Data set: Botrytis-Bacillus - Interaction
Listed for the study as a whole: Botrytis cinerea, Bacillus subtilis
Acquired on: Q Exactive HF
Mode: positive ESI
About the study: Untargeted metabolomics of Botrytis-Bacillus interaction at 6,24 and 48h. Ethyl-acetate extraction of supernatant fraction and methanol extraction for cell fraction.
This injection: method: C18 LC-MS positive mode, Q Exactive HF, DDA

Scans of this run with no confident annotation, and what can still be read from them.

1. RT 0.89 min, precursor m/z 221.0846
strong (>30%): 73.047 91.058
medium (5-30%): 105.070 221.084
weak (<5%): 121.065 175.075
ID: Likely metal adduct ion. This scan alone may not settle the call.

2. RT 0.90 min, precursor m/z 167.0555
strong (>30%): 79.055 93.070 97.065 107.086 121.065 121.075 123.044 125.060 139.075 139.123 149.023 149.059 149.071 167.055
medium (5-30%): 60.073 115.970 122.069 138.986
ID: Likely inorganic or metal-containing ion. This scan alone may not settle the call.

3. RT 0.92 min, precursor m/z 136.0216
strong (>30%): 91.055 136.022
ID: Tentative composition C7H6NS+.

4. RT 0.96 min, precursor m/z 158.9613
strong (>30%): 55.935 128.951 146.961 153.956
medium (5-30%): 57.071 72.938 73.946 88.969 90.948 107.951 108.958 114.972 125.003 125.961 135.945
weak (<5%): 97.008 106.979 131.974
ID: Likely inorganic or metal-containing ion.

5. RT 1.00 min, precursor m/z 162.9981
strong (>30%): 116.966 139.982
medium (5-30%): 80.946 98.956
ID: Likely inorganic or metal-containing ion.

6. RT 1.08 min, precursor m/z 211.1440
strong (>30%): 70.066 [C4H8N+] 86.097 [C5H12N+] 165.055 211.144 [C11H19N2O2+ (precursor)]
medium (5-30%): 70.950 98.060 [C5H8NO+] 116.966 137.059 [C8H9O2+] 138.127 [C9H16N+] 144.961 183.149 [C10H19N2O+] 193.050
ID: The ion is C11H19N2O2+. Likely class: Carboxylic acids and derivatives.

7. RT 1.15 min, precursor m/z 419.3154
strong (>30%): 57.071 [C4H9+] 71.086 [C5H11+] 85.102 [C6H13+] 149.023 [C8H5O3+]
medium (5-30%): 218.746 218.775 218.809 218.841 303.309
weak (<5%): 68.034 140.850 218.866 228.954 232.936
ID: C26H43O4+; most likely C26H42O4 as [M+H]+. No structure assigned.
Ranked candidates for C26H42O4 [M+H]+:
- Diisononyl phthalate, CC(C)CCCCCCOC(=O)c1ccccc1C(=O)OCCCCCCC(C)C 0.30
- Bis(3,5,5-trimethylhexyl) phthalate, CC(CCOC(=O)c1ccccc1C(=O)OCCC(C)CC(C)(C)C)CC(C)(C)C 0.05
- bis(2,4-dimethylheptyl) benzene-1,2-dicarboxylate, CCCC(C)CC(C)COC(=O)c1ccccc1C(=O)OCC(C)CC(C)CCC 0.03
- none of these 0.62

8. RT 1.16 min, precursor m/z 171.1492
strong (>30%): 72.045 [C3H6NO+] 89.071 [C3H9N2O+] 171.149 [C9H19N2O+ (precursor)]
medium (5-30%): 55.055 [C4H7+] 83.086 [C6H11+] 100.112 [C6H14N+]
ID: C9H19N2O+; most likely C9H18N2O as [M+H]+. No structure assigned.
Ranked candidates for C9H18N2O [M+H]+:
- 3-Cyclohexyl-1,1-dimethylurea, CN(C)C(=O)NC1CCCCC1 0.28
- none of these 0.72

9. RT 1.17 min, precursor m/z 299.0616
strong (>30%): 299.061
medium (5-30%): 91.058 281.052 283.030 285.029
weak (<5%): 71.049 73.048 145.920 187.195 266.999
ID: Likely metal adduct ion.

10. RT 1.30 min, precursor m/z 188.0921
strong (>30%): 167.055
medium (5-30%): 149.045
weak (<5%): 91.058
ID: Likely siloxane background ion.

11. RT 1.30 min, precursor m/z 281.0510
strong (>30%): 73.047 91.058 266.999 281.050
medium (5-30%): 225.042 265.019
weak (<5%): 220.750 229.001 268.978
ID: Likely siloxane background ion.

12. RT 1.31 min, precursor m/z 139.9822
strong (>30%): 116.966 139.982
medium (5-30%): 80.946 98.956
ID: Likely inorganic or metal-containing ion.

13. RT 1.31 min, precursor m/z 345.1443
strong (>30%): 169.076 [C11H9N2+] 313.118 345.144 [C18H21N2O5+ (precursor)]
medium (5-30%): 97.029 [C5H5O2+]
ID: C18H21N2O5+; most likely C18H20N2O5 as [M+H]+. No structure assigned.

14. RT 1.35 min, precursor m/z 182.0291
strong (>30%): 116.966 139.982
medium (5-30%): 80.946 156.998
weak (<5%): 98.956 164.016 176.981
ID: Likely inorganic or metal-containing ion.

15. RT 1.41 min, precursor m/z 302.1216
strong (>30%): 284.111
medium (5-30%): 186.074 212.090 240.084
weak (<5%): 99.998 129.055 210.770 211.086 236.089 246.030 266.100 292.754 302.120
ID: The ion is C16H17N2O4+. The selected precursor is its M+1 isotope peak.

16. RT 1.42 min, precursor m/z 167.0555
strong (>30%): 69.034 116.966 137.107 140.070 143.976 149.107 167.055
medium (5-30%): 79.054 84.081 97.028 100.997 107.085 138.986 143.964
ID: Likely inorganic or metal-containing ion. This scan alone may not settle the call.
